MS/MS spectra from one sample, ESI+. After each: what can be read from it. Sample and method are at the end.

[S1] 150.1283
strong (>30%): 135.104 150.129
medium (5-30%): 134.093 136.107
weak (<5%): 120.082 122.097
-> The ion is C10H16N+. A better scan would help confirm this. Confidence 0.92. It comes off at 237 s.
Fragment ions: 150.129 C10H16N+ (precursor) | 122.097 C8H12N+ | 120.082 C8H10N+

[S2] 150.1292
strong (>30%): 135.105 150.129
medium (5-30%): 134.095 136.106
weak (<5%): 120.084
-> Ion formula probably C10H16N+. Confidence 0.90. It comes off at 244 s.
Fragment ions: 150.129 C10H16N+ (precursor) | 134.095 C9H12N+

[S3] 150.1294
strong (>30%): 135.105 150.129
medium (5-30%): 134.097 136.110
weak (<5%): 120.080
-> Ion formula probably C10H16N+. Confidence 0.90. It comes off at 250 s.
Fragment ions: 150.129 C10H16N+ (precursor) | 134.097 C9H12N+

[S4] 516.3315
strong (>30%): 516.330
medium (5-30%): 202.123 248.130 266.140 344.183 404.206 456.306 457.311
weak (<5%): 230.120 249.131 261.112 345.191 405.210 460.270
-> C28H47NNaO6+; most likely C28H47NO6 as [M+Na]+. No structure assigned. Confidence 0.90. It comes off at 269 s.
Fragment ions: 460.270 C24H39NNaO6+ | 456.306 C26H43NNaO4+ | 404.206 C20H31NNaO6+ | 344.183 C18H27NNaO4+ | 248.130 C14H18NO3+ | 230.120 C14H16NO2+

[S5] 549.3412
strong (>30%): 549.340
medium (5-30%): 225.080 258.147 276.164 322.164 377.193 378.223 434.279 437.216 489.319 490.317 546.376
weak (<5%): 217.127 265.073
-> Ion formula probably C29H50NaO8+. Confidence 0.51. It comes off at 270 s.
Fragment ions: 549.340 C29H50NaO8+ (precursor) | 489.319 C27H46NaO6+ | 437.216 C21H34NaO8+ | 377.193 C19H30NaO6+

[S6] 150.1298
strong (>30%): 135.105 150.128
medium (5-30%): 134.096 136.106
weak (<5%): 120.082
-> Ion formula probably C10H16N+. Confidence 0.90. It comes off at 283 s.
Fragment ions: 150.128 C10H16N+ (precursor) | 134.096 C9H12N+ | 120.082 C8H10N+

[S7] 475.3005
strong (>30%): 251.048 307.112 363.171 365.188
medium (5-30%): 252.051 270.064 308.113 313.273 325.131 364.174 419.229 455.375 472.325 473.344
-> C28H44O4P+; most likely C28H43O4P as [M+H]+. No structure assigned. Class: Organic phosphoric acids and derivatives. Confidence 0.86. It comes off at 285 s.
Fragment ions: 365.188 C20H30O4P+ | 363.171 C20H28O4P+ | 307.112 C16H20O4P+
Chance of each structure for C28H43O4P [M+H]+: bis(2,4-ditert-butylphenyl) hydrogen phosphate, CC(C)(C)c1ccc(OP(=O)(O)Oc2ccc(C(C)(C)C)cc2C(C)(C)C)c(C(C)(C)C)c1 30% | bis(2,6-ditert-butylphenyl) hydrogen phosphate, CC(C)(C)c1cccc(C(C)(C)C)c1OP(=O)(O)Oc1c(C(C)(C)C)cccc1C(C)(C)C 7% | CC(C)(C)CC(C)(C)c1ccc(OP(=O)(O)Oc2ccc(C(C)(C)CC(C)(C)C)cc2)cc1 4% | bis(3,5-ditert-butylphenyl) hydrogen phosphate, CC(C)(C)c1cc(OP(=O)(O)Oc2cc(C(C)(C)C)cc(C(C)(C)C)c2)cc(C(C)(C)C)c1 3% | something else 56%

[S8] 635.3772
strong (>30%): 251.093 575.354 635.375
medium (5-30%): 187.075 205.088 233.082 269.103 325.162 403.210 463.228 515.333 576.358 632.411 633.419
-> C33H56NaO10+; most likely C33H56O10 as [M+Na]+. No structure assigned. Confidence 0.72. It comes off at 294 s.
Fragment ions: 635.375 C33H56NaO10+ (precursor) | 575.354 C31H52NaO8+ | 515.333 C29H48NaO6+ | 463.228 C23H36NaO8+ | 403.210 C21H32NaO6+ | 205.088 C12H13O3+

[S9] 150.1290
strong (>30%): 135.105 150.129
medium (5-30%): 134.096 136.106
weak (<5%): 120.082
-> Ion formula probably C10H16N+. A better scan would help confirm this. Confidence 0.55. It comes off at 295 s.
Fragment ions: 150.129 C10H16N+ (precursor) | 134.096 C9H12N+

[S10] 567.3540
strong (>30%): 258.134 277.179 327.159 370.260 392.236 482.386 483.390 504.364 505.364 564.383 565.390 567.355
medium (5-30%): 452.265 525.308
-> Ion formula probably C29H52NaO9+. Another ion of the same compound would help confirm this. It comes off at 297 s.

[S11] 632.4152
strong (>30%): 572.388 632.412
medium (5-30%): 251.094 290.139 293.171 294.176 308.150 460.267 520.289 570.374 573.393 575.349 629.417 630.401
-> Ion formula probably C34H59NNaO8+. Another ion of the same compound would help confirm this. Confidence 0.53. It comes off at 298 s.
Fragment ions: 632.412 C34H59NNaO8+ (precursor) | 570.374 C32H53NNaO6+ | 520.289 C26H43NNaO8+ | 460.267 C24H39NNaO6+ | 293.171 C15H26NaO4+ | 251.094 C13H15O5+

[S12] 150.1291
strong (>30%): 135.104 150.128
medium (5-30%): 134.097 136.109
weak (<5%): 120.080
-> Ion formula probably C10H16N+. Confidence 0.90. It comes off at 300 s.
Fragment ions: 150.128 C10H16N+ (precursor) | 134.097 C9H12N+

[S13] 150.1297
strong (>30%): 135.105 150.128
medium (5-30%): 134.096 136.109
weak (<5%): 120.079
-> Ion formula probably C10H16N+. Confidence 0.90. It comes off at 305 s.
Fragment ions: 150.128 C10H16N+ (precursor) | 134.096 C9H12N+

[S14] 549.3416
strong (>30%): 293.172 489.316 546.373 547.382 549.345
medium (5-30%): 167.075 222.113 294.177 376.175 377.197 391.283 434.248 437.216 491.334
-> C29H50NaO8+; most likely C29H50O8 as [M+Na]+. No structure assigned. A better scan would help confirm this. Confidence 0.85. It comes off at 307 s.
Fragment ions: 549.345 C29H50NaO8+ (precursor) | 489.316 C27H46NaO6+ | 437.216 C21H34NaO8+ | 377.197 C19H30NaO6+ | 293.172 C15H26NaO4+

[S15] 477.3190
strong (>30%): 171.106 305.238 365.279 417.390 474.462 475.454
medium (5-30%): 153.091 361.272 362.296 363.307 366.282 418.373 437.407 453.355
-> Ion formula probably C26H46NaO6+. A better scan would help confirm this. It comes off at 318 s.

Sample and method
MS platform: micrOTOF-Q II
Sample: run type: blank
Data set: Tomato Plant 3D Swabs with controls
Accession: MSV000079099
